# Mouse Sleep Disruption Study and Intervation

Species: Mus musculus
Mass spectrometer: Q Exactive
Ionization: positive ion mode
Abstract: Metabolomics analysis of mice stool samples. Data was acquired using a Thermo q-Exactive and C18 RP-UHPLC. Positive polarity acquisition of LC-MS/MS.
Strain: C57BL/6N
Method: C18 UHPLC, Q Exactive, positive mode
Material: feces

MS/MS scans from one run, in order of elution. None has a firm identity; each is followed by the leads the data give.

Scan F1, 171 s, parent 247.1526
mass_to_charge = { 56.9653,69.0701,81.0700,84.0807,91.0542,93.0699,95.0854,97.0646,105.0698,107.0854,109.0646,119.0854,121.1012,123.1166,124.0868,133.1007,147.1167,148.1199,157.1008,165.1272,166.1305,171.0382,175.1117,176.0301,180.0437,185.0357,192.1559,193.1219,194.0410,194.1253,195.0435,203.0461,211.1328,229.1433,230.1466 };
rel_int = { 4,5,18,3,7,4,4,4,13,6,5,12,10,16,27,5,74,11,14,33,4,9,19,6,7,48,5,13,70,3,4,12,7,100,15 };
label = ["","C5H9+ (loss of C7H14O5)","C6H9+ (loss of C6H14O5)","","C7H7+ (loss of C5H16O5)","","C7H11+ (loss of C5H12O5)","C6H9O+ (loss of C6H14O4)","C8H9+ (loss of C4H14O5)","C8H11+ (loss of C4H12O5)","C7H9O+ (loss of C5H14O4)","C9H11+ (loss of C3H12O5)","C9H13+ (loss of C3H10O5)","C9H15+ (loss of C3H8O5)","","C10H13+ (loss of C2H10O5)","C11H15+ (loss of CH8O5)","","C12H13+ (loss of H10O5)","C11H17O+ (loss of CH6O4)","","","C12H15O+ (loss of H8O4)","","","","","C12H17O2+ (loss of 3 H2O)","","","","","C12H19O3+ (loss of 2 H2O)","C12H21O4+ (loss of H2O)",""]
Call: C12H23O5+; most likely C12H22O5 as [M+H]+. No structure assigned.

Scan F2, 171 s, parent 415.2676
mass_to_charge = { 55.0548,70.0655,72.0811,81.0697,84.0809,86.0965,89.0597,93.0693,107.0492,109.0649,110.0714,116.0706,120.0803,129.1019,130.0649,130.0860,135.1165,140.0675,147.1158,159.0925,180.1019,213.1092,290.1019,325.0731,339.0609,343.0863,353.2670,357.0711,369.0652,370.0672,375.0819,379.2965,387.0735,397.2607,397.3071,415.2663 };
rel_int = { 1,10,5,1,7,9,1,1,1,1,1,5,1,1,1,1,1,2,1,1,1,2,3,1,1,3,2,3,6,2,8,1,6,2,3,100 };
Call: Small ions: 135.1165 C10H15+, 130.0649 C9H8N+, 120.0803 C8H10N+, 116.0706 C5H10NO2+, 109.0649 C7H9O+, 107.0492 C7H7O+, 93.0693 C7H9+, 89.0597 C4H9O2+, 86.0965 C5H12N+, 84.0809 C5H10N+, 81.0697 C6H9+, 72.0811 C4H10N+, 70.0655 C4H8N+, 55.0548 C4H7+.

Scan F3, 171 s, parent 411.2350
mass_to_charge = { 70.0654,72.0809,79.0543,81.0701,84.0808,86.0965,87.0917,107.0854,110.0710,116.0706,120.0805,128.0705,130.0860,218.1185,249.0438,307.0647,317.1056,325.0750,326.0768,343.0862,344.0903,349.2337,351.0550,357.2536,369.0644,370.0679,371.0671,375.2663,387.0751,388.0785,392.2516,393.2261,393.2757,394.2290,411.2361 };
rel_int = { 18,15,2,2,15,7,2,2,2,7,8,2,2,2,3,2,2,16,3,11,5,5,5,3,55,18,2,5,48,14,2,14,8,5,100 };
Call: Neutral losses: H2O to 393.2261. Small ions: 120.0805 C8H10N+, 116.0706 C5H10NO2+, 86.0965 C5H12N+, 84.0808 C5H10N+, 72.0809 C4H10N+, 70.0654 C4H8N+.

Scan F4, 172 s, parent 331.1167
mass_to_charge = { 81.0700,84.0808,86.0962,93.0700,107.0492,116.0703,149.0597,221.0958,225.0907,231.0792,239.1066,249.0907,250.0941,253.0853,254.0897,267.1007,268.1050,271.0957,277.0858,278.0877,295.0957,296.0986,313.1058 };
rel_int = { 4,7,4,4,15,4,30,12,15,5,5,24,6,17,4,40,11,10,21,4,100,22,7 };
label = ["","","","","C7H7O+","","C9H9O2+ (loss of C9H10O4)","C16H13O+ (loss of C2H6O5)","C15H13O2+ (loss of C3H6O4)","C17H11O+ (loss of CH8O5)","C16H15O2+ (loss of C2H4O4)","C17H13O2+ (loss of CH6O4)","","C16H13O3+ (loss of C2H6O3)","","C17H15O3+ (loss of CH2O2 + H2O)","","C16H15O4+ (loss of C2H4O2)","C18H13O3+ (loss of 3 H2O)","","C18H15O4+ (loss of 2 H2O)","","C18H17O5+ (loss of H2O)"]
Call: C18H19O6+; most likely C18H18O6 as [M+H]+. No structure assigned.
Ranked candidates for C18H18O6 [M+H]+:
O=C(O)CCc1ccc(O)c(-c2cc(CCC(=O)O)ccc2O)c1 0.26
O=C(O)CCc1ccc(Oc2cc(CCC(=O)O)ccc2O)cc1 0.08
none of these 0.66

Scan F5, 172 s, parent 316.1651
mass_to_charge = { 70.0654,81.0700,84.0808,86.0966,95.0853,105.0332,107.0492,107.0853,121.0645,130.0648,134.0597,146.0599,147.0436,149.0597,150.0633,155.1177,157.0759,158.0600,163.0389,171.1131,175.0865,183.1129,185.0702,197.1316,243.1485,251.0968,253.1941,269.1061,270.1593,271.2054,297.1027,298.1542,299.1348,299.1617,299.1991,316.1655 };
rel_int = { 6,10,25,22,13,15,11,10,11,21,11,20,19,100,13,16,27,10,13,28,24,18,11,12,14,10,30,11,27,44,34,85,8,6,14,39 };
label = ["C4H8N+","C6H9+","C5H10N+","C5H12N+","C7H11+","C7H5O+","C7H7O+","C8H11+","C8H9O+ (loss of C9H13N3O2)","C9H8N+ (loss of C8H14N2O3)","C8H8NO+ (loss of C9H14N2O2)","C9H8NO+ (loss of C8H14N2O2)","C9H7O2+ (loss of C8H15N3O)","C9H9O2+ (loss of C8H13N3O)","","C8H15N2O+ (loss of C9H7NO2)","C10H9N2+ (loss of C7H13NO3)","C10H8NO+ (loss of C7H14N2O2)","C9H7O3+ (loss of C8H15N3)","C8H15N2O2+ (loss of C9H7NO)","C10H11N2O+ (loss of C7H11NO2)","C9H15N2O2+ (loss of C8H7NO)","C11H9N2O+ (loss of C6H13NO2)","C15H17+ (loss of C2H5N3O3)","C15H19N2O+ (loss of C2H3NO2)","","","C16H15NO3+•","C16H20N3O+ (loss of CH2O2)","","","C17H20N3O2+ (loss of H2O)","","","","C17H22N3O3+ (precursor)"]
Call: [M+H]+ of C17H21N3O3; probably CC(C)CC1NC(=O)C2CC3(O)c4ccccc4NC3N2C1=O or a near isomer. Likely class: Indoles and derivatives.
Ranked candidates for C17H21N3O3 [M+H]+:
CC(C)CC1NC(=O)C2CC3(O)c4ccccc4NC3N2C1=O 0.35
CCC(C)C1NC(=O)C2CC3(O)c4ccccc4NC3N2C1=O (in silico) 0.04
none of these 0.61

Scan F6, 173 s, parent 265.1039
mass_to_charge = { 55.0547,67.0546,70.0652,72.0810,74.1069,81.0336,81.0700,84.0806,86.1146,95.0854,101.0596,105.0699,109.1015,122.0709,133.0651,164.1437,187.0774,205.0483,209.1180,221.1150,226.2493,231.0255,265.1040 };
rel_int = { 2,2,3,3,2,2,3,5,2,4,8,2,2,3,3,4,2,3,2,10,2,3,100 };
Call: Tentative formulas, best first: C10H13N6O3+ (score 0.21, explains 74%). Neutral losses: CO2 to 221.1150. Small ions: 122.0709 C6H8N3+, 109.1015 C8H13+, 105.0699 C8H9+, 95.0854 C7H11+, 84.0806 C5H10N+, 81.0700 C6H9+, 81.0336 C5H5O+, 72.0810 C4H10N+, 70.0652 C4H8N+, 67.0546 C5H7+, 55.0547 C4H7+.

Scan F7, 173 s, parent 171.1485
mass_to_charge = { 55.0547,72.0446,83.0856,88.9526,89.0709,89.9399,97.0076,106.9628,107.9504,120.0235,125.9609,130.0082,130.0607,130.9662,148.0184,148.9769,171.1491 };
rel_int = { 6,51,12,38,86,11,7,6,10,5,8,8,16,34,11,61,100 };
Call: Composition C9H19N2O+; not identified further.

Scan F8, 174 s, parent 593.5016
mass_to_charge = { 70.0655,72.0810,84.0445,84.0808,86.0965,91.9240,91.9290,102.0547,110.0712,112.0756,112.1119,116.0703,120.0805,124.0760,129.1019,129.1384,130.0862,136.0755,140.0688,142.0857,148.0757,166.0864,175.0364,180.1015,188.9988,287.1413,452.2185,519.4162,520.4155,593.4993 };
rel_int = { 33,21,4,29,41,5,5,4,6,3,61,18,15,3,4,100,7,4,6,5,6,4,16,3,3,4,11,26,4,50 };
label = ["C4H8N+","C4H10N+","C4H6NO+","C5H10N+","C5H12N+","","","","C5H8N3+","","C7H14N+","C5H10NO2+","C8H10N+","","C6H13N2O+","C7H17N2+","C6H12NO2+","","","C7H12NO2+","C9H10NO+","C9H12NO2+","","","","","","C31H55N2O4+ (loss of C3H10N2)","","C34H65N4O4+ (precursor)"]
Call: [M+H]+ of C34H64N4O4; probably CC(CCC(=O)NCCCNCCCCNCCCN)C1CCC2C3C(O)CC4CC(O)CCC4(C)C3CC(O)C12C or a near isomer. Likely class: Steroids and steroid derivatives.
Ranked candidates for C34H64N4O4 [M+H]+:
CC(CCC(=O)NCCCNCCCCNCCCN)C1CCC2C3C(O)CC4CC(O)CCC4(C)C3CC(O)C12C 0.18
CC(CCC(=O)NCCCNCCCCNCCCN)C1C(O)CC2C3C(O)CC4CC(O)CCC4(C)C3CCC21C (in silico) 0.10
CC(CCC(=O)NCCCNCCCCNCCCN)C1CCC2C3C(O)C(O)C4CC(O)CCC4(C)C3CCC12C (in silico) 0.06
CC(CCC(=O)O)C1CCC2C3C(O)CC4CC(NCCCNCCCCNCCCN)CCC4(C)C3CC(O)C12C 0.03
none of these 0.63

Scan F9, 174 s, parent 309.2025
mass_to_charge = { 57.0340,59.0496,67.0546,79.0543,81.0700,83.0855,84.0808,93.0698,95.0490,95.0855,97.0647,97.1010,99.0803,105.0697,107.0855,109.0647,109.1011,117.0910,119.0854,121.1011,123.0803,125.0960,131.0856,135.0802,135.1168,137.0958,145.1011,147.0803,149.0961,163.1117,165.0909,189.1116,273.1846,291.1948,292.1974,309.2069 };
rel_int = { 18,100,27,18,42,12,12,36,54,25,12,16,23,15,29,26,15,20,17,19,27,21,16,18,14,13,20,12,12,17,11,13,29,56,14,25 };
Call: Small ions: 109.1011 C8H13+, 107.0855 C8H11+, 105.0697 C8H9+, 97.1010 C7H13+, 95.0855 C7H11+, 93.0698 C7H9+, 84.0808 C5H10N+, 83.0855 C6H11+, 81.0700 C6H9+, 79.0543 C6H7+, 67.0546 C5H7+, 59.0496 C3H7O+, 57.0340 C3H5O+.

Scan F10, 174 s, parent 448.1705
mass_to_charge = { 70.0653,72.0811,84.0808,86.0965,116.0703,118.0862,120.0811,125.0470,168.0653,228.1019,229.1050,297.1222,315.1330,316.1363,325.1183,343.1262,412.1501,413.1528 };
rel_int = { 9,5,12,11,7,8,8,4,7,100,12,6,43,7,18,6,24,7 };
label = ["C4H8N+","C4H10N+","C5H10N+","C5H12N+","C5H10NO2+","C5H12NO2+","C8H10N+","","C8H10NO3+","C14H14NO2+","","","","","C21H18NaO2+ (loss of C3H9NO4)","","",""]
Call: Ion formula probably C24H27NNaO6+. Another ion of the same compound would help confirm this.

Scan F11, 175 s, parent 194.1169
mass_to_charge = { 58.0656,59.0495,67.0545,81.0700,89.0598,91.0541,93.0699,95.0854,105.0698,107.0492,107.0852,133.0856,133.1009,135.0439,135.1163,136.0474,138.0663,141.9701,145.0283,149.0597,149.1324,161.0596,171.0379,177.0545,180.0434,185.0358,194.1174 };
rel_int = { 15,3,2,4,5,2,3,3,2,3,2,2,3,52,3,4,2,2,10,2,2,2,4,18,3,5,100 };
label = ["C3H8N+ (loss of C8H8O2)","C3H7O+ (loss of C8H9NO)","","C6H9+ (loss of C5H7NO2)","","C7H7+ (loss of C4H9NO2)","C7H9+ (loss of C4H7NO2)","C7H11+ (loss of C4H5NO2)","C8H9+ (loss of C3H7NO2)","C7H7O+ (loss of C4H9NO)","C8H11+ (loss of C3H5NO2)","","C10H13+ (loss of CH3NO2)","C8H7O2+ (loss of C3H9N)","C10H15+ (loss of CHNO2)","","","","","C9H9O2+ (loss of C2H7N)","","","","","","","C11H16NO2+ (precursor)"]
Call: Ion formula probably C11H16NO2+.
Ranked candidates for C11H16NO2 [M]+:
(4-carboxyphenyl)methyl-trimethylazanium, C[N+](C)(C)Cc1ccc(C(=O)O)cc1 0.16
none of these 0.84

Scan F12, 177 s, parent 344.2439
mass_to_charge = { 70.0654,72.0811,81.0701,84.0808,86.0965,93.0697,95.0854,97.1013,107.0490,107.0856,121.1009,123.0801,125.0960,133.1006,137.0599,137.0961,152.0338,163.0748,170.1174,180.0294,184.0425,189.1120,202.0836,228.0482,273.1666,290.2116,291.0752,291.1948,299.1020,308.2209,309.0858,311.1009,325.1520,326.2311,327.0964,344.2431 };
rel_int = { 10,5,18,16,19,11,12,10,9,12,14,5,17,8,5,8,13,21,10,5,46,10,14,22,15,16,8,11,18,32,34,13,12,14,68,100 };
label = ["C4H8N+","C4H10N+","C6H9+","C5H10N+","C5H12N+","C7H9+","C7H11+","C7H13+","C7H7O+","C8H11+","C9H13+","C8H11O+","C8H13O+","C10H13+","C8H9O2+","C9H13O+","C7H6NO3+ (loss of C11H28O2)","C10H11O2+ (loss of C8H23NO3)","C9H16NO2+ (loss of C9H18O3)","","","C9H17O4+ (loss of C9H17NO)","","","","C18H28NO2+ (loss of 3 H2O)","","C18H27O3+ (loss of 2 H2O + NH3)","","C18H30NO3+ (loss of 2 H2O)","","","","C18H32NO4+ (loss of H2O)","","C18H34NO5+ (precursor)"]
Call: Ion formula probably C18H34NO5+. This scan alone may not settle the call.

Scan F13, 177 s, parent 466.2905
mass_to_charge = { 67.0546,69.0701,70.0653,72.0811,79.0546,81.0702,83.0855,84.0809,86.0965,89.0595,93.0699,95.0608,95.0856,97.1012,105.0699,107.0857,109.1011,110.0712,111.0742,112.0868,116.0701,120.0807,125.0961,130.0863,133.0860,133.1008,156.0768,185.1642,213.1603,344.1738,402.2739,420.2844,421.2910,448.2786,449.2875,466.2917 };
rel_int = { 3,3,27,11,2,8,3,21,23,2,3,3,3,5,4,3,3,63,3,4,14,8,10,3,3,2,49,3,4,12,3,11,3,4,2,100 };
label = ["C5H7+","C5H9+","C4H8N+","C4H10N+","","C6H9+","C6H11+","C5H10N+","C5H12N+","","C7H9+","C5H7N2+","C7H11+","C7H13+","C8H9+","C8H11+","C8H13+","C5H8N3+","","C5H10N3+","C5H10NO2+","C8H10N+","C8H13O+","C6H12NO2+","","","C6H10N3O2+","C10H21N2O+","C11H21N2O2+","","C23H36N3O3+ (loss of CH2O2 + H2O)","C23H38N3O4+ (loss of CH2O2)","","C24H38N3O5+ (loss of H2O)","","C24H40N3O6+ (precursor)"]
Call: Ion formula probably C24H40N3O6+.

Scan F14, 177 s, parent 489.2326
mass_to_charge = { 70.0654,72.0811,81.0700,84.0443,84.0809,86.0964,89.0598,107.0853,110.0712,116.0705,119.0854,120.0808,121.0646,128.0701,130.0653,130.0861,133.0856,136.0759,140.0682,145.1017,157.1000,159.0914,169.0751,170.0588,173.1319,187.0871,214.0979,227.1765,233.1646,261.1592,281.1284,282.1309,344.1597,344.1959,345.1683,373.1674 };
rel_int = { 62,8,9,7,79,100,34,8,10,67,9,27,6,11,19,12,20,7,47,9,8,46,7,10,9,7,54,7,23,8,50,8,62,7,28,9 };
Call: Ion formula probably C27H30N5O4+. The selected precursor is its M+1 isotope peak.

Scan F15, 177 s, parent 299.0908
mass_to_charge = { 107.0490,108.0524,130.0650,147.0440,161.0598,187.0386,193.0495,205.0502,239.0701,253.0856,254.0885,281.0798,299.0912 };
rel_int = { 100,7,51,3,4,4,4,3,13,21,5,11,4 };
label = ["C7H7O+ (loss of C10H8O4)","","","","C10H9O2+ (loss of C7H6O3)","","C10H9O4+ (loss of C7H6O)","","C15H11O3+ (loss of C2H4O2)","C16H13O3+ (loss of CH2O2)","","C17H13O4+ (loss of H2O)","C17H15O5+ (precursor)"]
Call: C17H15O5+; most likely C17H14O5 as [M+H]+. No structure assigned.
Ranked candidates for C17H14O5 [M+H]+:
O=C1C=C(c2ccc(O)cc2O)C(Cc2ccc(O)cc2)O1 0.50
Eutypoid D, O=C1OCC(Cc2ccc(O)cc2)=C1c1cc(O)cc(O)c1 0.04
O=C(O)C=C1c2ccc(O)cc2OC1Cc1ccc(O)cc1 0.04
none of these 0.42

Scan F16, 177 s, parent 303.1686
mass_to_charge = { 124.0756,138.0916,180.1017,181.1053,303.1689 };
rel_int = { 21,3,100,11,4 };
label = ["C7H10NO+ (loss of C10H13NO2)","","C10H14NO2+ (loss of C7H9NO)","","C17H23N2O3+ (precursor)"]
Call: Ion formula probably C17H23N2O3+.
